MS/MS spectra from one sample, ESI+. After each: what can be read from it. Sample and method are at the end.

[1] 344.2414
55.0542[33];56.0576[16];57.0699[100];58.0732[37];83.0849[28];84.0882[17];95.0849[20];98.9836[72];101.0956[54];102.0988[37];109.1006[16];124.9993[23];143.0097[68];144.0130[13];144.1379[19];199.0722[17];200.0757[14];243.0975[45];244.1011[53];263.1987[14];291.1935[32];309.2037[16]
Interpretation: Ion C18H34NO5+, likely [M+NH4]+ of C18H30O5; structure open. RT 468 s.

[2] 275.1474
55.0179[5] [C3H3O+];55.0543[13] [C4H7+];69.0696[10] [C5H9+];83.0850[69] [C6H11+];87.0436[11] [C4H7O2+];93.0693[4] [C7H9+];95.0487[6] [C6H7O+];111.0434[12] [C6H7O2+];111.0798[45] [C7H11O+];115.0383[100] [C5H7O3+];115.0746[14] [C6H11O2+];139.0746[20] [C8H11O2+];143.0695[10] [C7H11O3+];143.1060[30] [C8H15O2+];157.0852[13] [C8H13O3+];189.1111[45] [C9H17O4+ (C4H6O2 lost)];198.1559[11];208.1403[17];225.1469[6];226.1505[54];240.1659[5];257.1517[4]
Interpretation: Ion formula probably C13H23O6+. Another ion of the same compound would help confirm this. RT 471 s.

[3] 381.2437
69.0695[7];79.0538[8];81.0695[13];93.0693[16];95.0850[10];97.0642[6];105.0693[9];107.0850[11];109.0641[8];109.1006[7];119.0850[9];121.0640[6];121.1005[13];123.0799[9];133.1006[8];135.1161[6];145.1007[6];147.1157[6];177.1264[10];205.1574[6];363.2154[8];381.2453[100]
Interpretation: Small ions: 147.1157 C11H15+, 145.1007 C11H13+, 135.1161 C10H15+, 133.1006 C10H13+, 123.0799 C8H11O+, 121.0640 C8H9O+, 119.0850 C9H11+, 109.1006 C8H13+, 109.0641 C7H9O+, 107.0850 C8H11+, 105.0693 C8H9+, 97.0642 C6H9O+, 95.0850 C7H11+, 93.0693 C7H9+, 81.0695 C6H9+, 79.0538 C6H7+, 69.0695 C5H9+. Formula candidates: C22H37O3S+, score 0.42. RT 472 s.

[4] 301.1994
81.0694[25] [C6H9+];93.0694[28] [C7H9+];95.0849[29] [C7H11+];97.0642[24] [C6H9O+];107.0849[25] [C8H11+];109.1006[28] [C8H13+];119.0849[22] [C9H11+];121.0641[21] [C8H9O+];121.1004[27];131.0848[29] [C10H11+];135.0797[28] [C9H11O+];145.0487[21] [C6H9O4+];149.0954[31] [C10H13O+];173.1312[23] [C13H17+];187.1470[34] [C14H19+];197.1314[48] [C15H17+];205.1574[28] [C14H21O+ (C2H8O4 lost)];215.1420[42] [C15H19O+ (CH10O4 lost)];223.1676[49] [C14H23O2+ (C2H6O3 lost)];233.1522[100] [C15H21O2+ (CH8O3 lost)];251.1629[57] [C15H23O3+ (CH6O2 lost)];269.1741[27] [C15H25O4+ (CH4O lost)]
Interpretation: Ion C16H29O5+, likely [M+H]+ of C16H28O5; structure open. RT 473 s.

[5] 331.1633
113.0590[55] [C6H9O2+];166.0853[6] [C9H12NO2+];229.1323[100] [C14H17N2O+];255.1485[6] [C16H19N2O+ (C2H4O3 lost)];257.1271[28] [C15H17N2O2+ (C3H6O2 lost)];271.1426[37] [C16H19N2O2+ (C2H4O2 lost)];299.1371[26] [C17H19N2O3+ (CH4O lost)];303.1686[63] [C17H23N2O3+ (CO lost)];313.1487[4]
Interpretation: Ion C18H23N2O4+, likely [M+H]+ of C18H22N2O4; structure open. RT 476 s.
Candidates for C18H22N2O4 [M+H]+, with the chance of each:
  CCC1=C(C)C(=O)NC1=Cc1[nH]c(C=O)c(CCC(=O)OC)c1C 30%
  CCC1=C(C)C(=Cc2[nH]c(C=O)c(CCC(=O)OC)c2C)NC1=O 5%
  other 65%

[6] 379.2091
93.0695[15] [C7H9+];95.0850[21] [C7H11+];107.0850[22] [C8H11+];109.0642[21] [C7H9O+];109.1007[16] [C8H13+];119.0848[18] [C9H11+];121.1004[21];137.0954[18] [C9H13O+];149.0589[42] [C9H9O2+];167.1055[20] [C10H15O2+];191.0695[21] [C11H11O3+];203.1053[17] [C13H15O2+];221.1151[16] [C13H17O3+];255.0994[19];269.1532[19];273.1114[21];287.1271[16];293.1517[20] [C20H21O2+ (CH10O4 lost)];311.1615[20] [C20H23O3+ (CH8O3 lost)];329.1742[20];361.1985[33] [C21H29O5+ (H2O lost)];379.2092[100] [C21H31O6+ (precursor)]
Interpretation: Ion C21H31O6+, likely [M+H]+ of C21H30O6; structure open. RT 477 s.

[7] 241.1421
57.0335[25] [C3H5O+];81.0694[29] [C6H9+];95.0850[38] [C7H11+];107.0849[26] [C8H11+];109.1006[19] [C8H13+];121.1004[35];123.1161[23] [C9H15+];133.1004[27] [C10H13+];135.1160[22] [C10H15+];139.1110[45] [C9H15O+];145.1004[28] [C11H13+ (C2H8O4 lost)];147.1160[21] [C11H15+ (C2H6O4 lost)];149.1317[35] [C11H17+ (C2H4O4 lost)];163.1108[40] [C11H15O+ (C2H6O3 lost)];167.1057[37] [C10H15O2+ (C3H6O2 lost)];177.1627[25];181.1214[23] [C11H17O2+ (C2H4O2 lost)];191.1055[35] [C12H15O2+ (CH6O2 lost)];205.1577[27];209.1161[55] [C12H17O3+ (CH4O lost)];223.1679[100];227.1264[47] [C12H19O4+ (CH2 lost)]
Interpretation: Composition C13H21O4+; not identified further. RT 480 s.

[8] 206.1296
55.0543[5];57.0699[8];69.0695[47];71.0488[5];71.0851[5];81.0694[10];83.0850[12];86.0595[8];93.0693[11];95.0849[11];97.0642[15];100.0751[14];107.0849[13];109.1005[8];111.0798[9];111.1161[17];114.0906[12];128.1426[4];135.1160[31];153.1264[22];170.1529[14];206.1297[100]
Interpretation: Neutral losses: HCl to 170.1529. Small ions: 170.1529 C10H20NO+, 153.1264 C10H17O+, 135.1160 C10H15+, 128.1426 C8H18N+, 114.0906 C6H12NO+, 111.1161 C8H15+, 111.0798 C7H11O+, 109.1005 C8H13+, 107.0849 C8H11+, 100.0751 C5H10NO+, 97.0642 C6H9O+, 95.0849 C7H11+, 93.0693 C7H9+, 86.0595 C4H8NO+, 83.0850 C6H11+, 81.0694 C6H9+, 71.0851 C5H11+, 71.0488 C4H7O+, 69.0695 C5H9+, 57.0699 C4H9+, 55.0543 C4H7+. Formula candidates: C10H21ClNO+, score 0.15. RT 481 s.

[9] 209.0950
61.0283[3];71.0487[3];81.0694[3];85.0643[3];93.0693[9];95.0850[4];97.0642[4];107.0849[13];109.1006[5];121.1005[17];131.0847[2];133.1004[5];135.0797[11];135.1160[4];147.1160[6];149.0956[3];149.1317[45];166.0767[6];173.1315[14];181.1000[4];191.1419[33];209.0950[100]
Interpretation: Ion formula probably C15H13O+. RT 485 s.

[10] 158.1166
55.0543[2] [C4H7+];57.0699[2] [C4H9+];69.0695[1] [C5H9+ (C3H7NO2 lost)];78.9966[2];81.0694[11] [C6H9+ (C2H7NO2 lost)];84.0440[1] [C4H6NO+ (C4H10O lost)];95.0850[10] [C7H11+ (CH5NO2 lost)];97.0071[4];97.1007[2] [C7H13+ (CH3NO2 lost)];98.0595[2] [C5H8NO+ (C3H8O lost)];98.0959[4] [C6H12N+ (C2H4O2 lost)];99.0798[3] [C6H11O+ (C2H5NO lost)];102.0908[8] [C5H12NO+ (C3H4O lost)];106.9914[10];112.1115[1] [C7H14N+ (CH2O2 lost)];123.0797[3] [C8H11O+ (H2O + NH3 lost)];125.0019[23];131.0848[1];140.1062[11] [C8H14NO+ (H2O lost)];141.0903[3] [C8H13O2+ (NH3 lost)];148.0178[1];158.1167[100] [C8H16NO2+ (precursor)]
Interpretation: Composition C8H16NO2+; not identified further. RT 491 s.

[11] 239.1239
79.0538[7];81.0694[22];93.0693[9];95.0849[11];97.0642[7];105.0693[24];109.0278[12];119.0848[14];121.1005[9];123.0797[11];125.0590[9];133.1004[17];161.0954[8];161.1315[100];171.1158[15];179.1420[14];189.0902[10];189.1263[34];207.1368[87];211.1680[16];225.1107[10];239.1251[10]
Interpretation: Ion formula probably C11H20NaO4+. RT 507 s.

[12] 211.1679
57.0334[100] [C3H5O+];67.0539[30] [C5H7+];69.0695[33] [C5H9+];81.0694[84] [C6H9+];83.0850[31] [C6H11+];85.0642[39] [C5H9O+];93.0693[50] [C7H9+];95.0849[94] [C7H11+];105.0693[31] [C8H9+];107.0849[26] [C8H11+];109.1005[39] [C8H13+];115.0383[34];119.0848[52];121.1004[69];133.1004[42] [C10H13+ (C3H10O2 lost)];135.1160[57] [C10H15+ (C3H8O2 lost)];137.0953[31] [C9H13O+ (C4H10O lost)];161.1317[39] [C12H17+ (CH6O2 lost)];175.1470[39] [C13H19+ (2 H2O lost)];179.1056[94];179.1418[31] [C12H19O+ (CH4O lost)];211.1675[80] [C13H23O2+ (precursor)]
Interpretation: Ion C13H23O2+, likely [M+H]+ of C13H22O2; structure open. RT 509 s.

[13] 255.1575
69.0695[17] [C5H9+];81.0694[18] [C6H9+];83.0850[16] [C6H11+];95.0849[32] [C7H11+];107.0849[35] [C8H11+];109.1005[49] [C8H13+];111.0434[39] [C6H7O2+];121.1004[30];135.1160[32] [C10H15+];137.0954[17] [C9H13O+];139.0746[39] [C8H11O2+];151.1109[17] [C10H15O+];159.1158[36] [C12H15+ (C2H8O4 lost)];161.1314[23] [C12H17+ (C2H6O4 lost)];177.1264[68] [C12H17O+ (C2H6O3 lost)];177.1624[23] [C13H21+ (CH2O4 lost)];179.1419[26] [C12H19O+ (C2H4O3 lost)];191.1783[67];205.1212[16] [C13H17O2+ (CH6O2 lost)];219.1730[41];223.1316[25] [C13H19O3+ (CH4O lost)];237.1834[100]
Interpretation: Ion C14H23O4+, likely [M+H]+ of C14H22O4; structure open. RT 509 s.

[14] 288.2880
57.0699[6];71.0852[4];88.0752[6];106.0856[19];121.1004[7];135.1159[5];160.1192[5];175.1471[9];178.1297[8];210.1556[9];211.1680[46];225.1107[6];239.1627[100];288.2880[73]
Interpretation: Ion C17H38NO2+, likely [M+NH4]+ of C17H34O2; structure open. Much of the strong signal is not assigned to this ion. RT 510 s.

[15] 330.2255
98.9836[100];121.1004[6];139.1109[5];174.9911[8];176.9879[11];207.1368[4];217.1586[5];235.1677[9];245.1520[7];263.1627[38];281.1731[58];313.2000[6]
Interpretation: Ion C17H32NO5+, likely [M+NH4]+ of C17H28O5; structure open. Much of the strong signal is not assigned to this ion. RT 518 s.

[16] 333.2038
67.0539[10] [C5H7+];81.0694[18] [C6H9+];95.0849[24] [C7H11+];107.0849[14] [C8H11+];109.1006[28] [C8H13+];119.0847[12] [C9H11+];121.1004[20];123.0796[11] [C8H11O+];133.1005[12] [C10H13+];149.0955[11] [C10H13O+];202.1661[20];220.1766[17];238.1871[24];252.2025[46];266.1816[11];273.1470[11] [C17H21O3+ (C3H8O lost)];287.1987[11] [C19H27O2+ (CH2O2 lost)];298.2086[12];301.1414[12];315.1571[20];315.1937[25] [C20H27O3+ (H2O lost)];333.2029[100] [C20H29O4+ (precursor)]
Interpretation: Ion formula probably C20H29O4+. RT 527 s.

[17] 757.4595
112.1114[2] [C7H14N+];248.1993[3] [C16H26NO+];643.4072[2] [C40H55N2O5+];661.4162[6] [C40H57N2O6+ (C2H8O4 lost)];679.4277[20] [C40H59N2O7+ (C2H6O3 lost)];697.4383[40] [C40H61N2O8+ (C2H4O2 lost)];739.4496[12] [C42H63N2O9+ (H2O lost)];757.4609[100] [C42H65N2O10+ (precursor)]
Interpretation: Ion C42H65N2O10+, likely [M+H]+ of C42H64N2O10; structure open. RT 527 s.
Candidates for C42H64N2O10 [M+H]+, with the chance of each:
  CNCCNCC1(O)C2OC(=O)C=C2C2C(CC3(O)C2(C)CCC2C3(O)CC3CC(C(C)C4CCCC4)CCC4C(O)CCC2(C=O)C34OC(C)=O)C1O (in silico) 5%
  CNCCNCC1(O)C2OC(=O)C=C2C2C(CC3(OC(C)=O)C2(C)CCC2C3(O)CC3CC(C(C)C4CCCC4)CCC4C(O)CCC2(C=O)C34O)C1O (in silico) 3%
  CNCCNCC1(O)C2OC(=O)C=C2C2C(CC3(O)C2(C)CCC2C3(O)CC3CC(C(C)C4CCCC4)CCC4C(OC(C)=O)CCC2(C=O)C34O)C1O (in silico) 3%
  other 89%

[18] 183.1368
57.0699[5] [C4H9+];67.0539[27] [C5H7+];69.0695[12] [C5H9+];72.9366[8];81.0694[100] [C6H9+];85.0642[4] [C5H9O+ (C6H10O lost)];95.0849[67] [C7H11+ (C4H8O2 lost)];97.9682[8];113.9630[42];131.9735[11];137.1317[63] [C10H17+ (CH2O2 lost)];141.9578[10];147.1159[8] [C11H15+ (2 H2O lost)];159.9681[12];165.1264[13] [C11H17O+ (H2O lost)];183.1367[14] [C11H19O2+ (precursor)]
Interpretation: Ion C11H19O2+, likely [M+H]+ of C11H18O2; structure open. RT 533 s.

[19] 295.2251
67.0539[32] [C5H7+];69.0695[31] [C5H9+];81.0694[54] [C6H9+];83.0850[31] [C6H11+];93.0693[42] [C7H9+];95.0849[57] [C7H11+];99.0798[31] [C6H11O+];107.0849[44] [C8H11+];109.1005[71] [C8H13+];119.0847[28] [C9H11+];121.1004[56];125.0953[34] [C8H13O+];133.1003[32] [C10H13+];135.1160[47] [C10H15+];147.1160[29] [C11H15+];149.1316[29] [C11H17+];151.1107[33] [C10H15O+];221.1310[42];249.1835[62] [C16H25O2+ (C2H6O lost)];277.1783[100];277.2144[71] [C18H29O2+ (H2O lost)];295.2251[80] [C18H31O3+ (precursor)]
Interpretation: Composition C18H31O3+; not identified further. RT 535 s.

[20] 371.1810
55.0543[34] [C4H7+];57.0699[100] [C4H9+];59.0491[8] [C3H7O+];81.0694[9] [C6H9+];83.0851[41] [C6H11+];93.0693[9] [C7H9+];95.0850[15] [C7H11+];98.9837[12] [H4O4P+];101.0955[51] [C6H13O+];107.0850[7] [C8H11+];109.0641[8] [C7H9O+];109.1004[8] [C8H13+];119.0848[8] [C9H11+];121.1002[9];124.9991[8] [C2H6O4P+];137.0957[10] [C9H13O+];138.9783[35] [C2H4O5P+];171.0043[73] [C3H8O6P+];215.0299[8] [C5H12O7P+];271.0927[48] [C9H20O7P+];321.2057[9];371.1809[29] [C15H32O8P+ (precursor)]
Interpretation: Ion C15H32O8P+, likely [M+H]+ of C15H31O8P; structure open. RT 540 s.
Candidates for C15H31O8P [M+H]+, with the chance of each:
  CCCCOCCOP(=O)(OCCOCCCC)OCC(=O)OC (in silico) 13%
  other 87%

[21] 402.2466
81.0695[18] [C6H9+];95.0849[17] [C7H11+];107.0848[16] [C8H11+];109.0641[40] [C7H9O+];109.1009[17] [C8H13+];123.0797[26] [C8H11O+];125.0591[34] [C7H9O2+];125.0955[20] [C8H13O+];151.0745[21] [C9H11O2+];153.0536[15] [C8H9O3+];169.0486[21] [C8H9O4+];183.1010[17] [C10H15O3+];185.0799[68] [C9H13O4+];265.1782[29] [C16H25O3+];281.1367[100];286.2002[21] [C15H28NO4+];289.2147[21] [C19H29O2+];303.1578[42] [C18H23O4+ (C2H13NO3 lost)];313.1620[19] [C16H25O6+ (C4H11NO lost)];317.2094[20];335.1830[45] [C19H27O5+ (CH9NO2 lost)];349.1989[16] [C20H29O5+ (2 H2O + NH3 lost)]
Interpretation: Ion formula probably C20H36NO7+. RT 547 s.

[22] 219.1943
55.0543[26] [C4H7+];57.0699[48] [C4H9+ from *CCCC];83.0850[15] [C6H11+];89.0592[100];101.0956[44] [C6H13O+ from *CCOCCCC];107.0697[20] [C4H11O3+];121.1004[7];135.1161[4] [C10H15+ (C2H12O3 lost)];145.1216[7] [C8H17O2+ from *CCOCCOCCCC];159.1162[4];161.0949[5];163.1320[6] [C8H19O3+ from *OCCOCCOCCCC]
Interpretation: [M+H]+ of C12H26O3, probably 1-[2-(2-butoxyethoxy)ethoxy]butane, CCCCOCCOCCOCCCC. Class: Organooxygen compounds. RT 559 s.
Candidates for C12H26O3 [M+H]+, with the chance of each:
  1-[2-(2-butoxyethoxy)ethoxy]butane, CCCCOCCOCCOCCCC 71%
  other 29%

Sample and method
Listed for the study as a whole: environmental samples, Synechococcus
Instrument: Q Exactive Plus
Preparation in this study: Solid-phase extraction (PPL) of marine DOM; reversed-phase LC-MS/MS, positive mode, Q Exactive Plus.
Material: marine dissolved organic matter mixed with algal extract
Method: positive mode MS2, Q Exactive Plus
Study: DOM Inter-Laboratory-LCMS-2021-Lab030
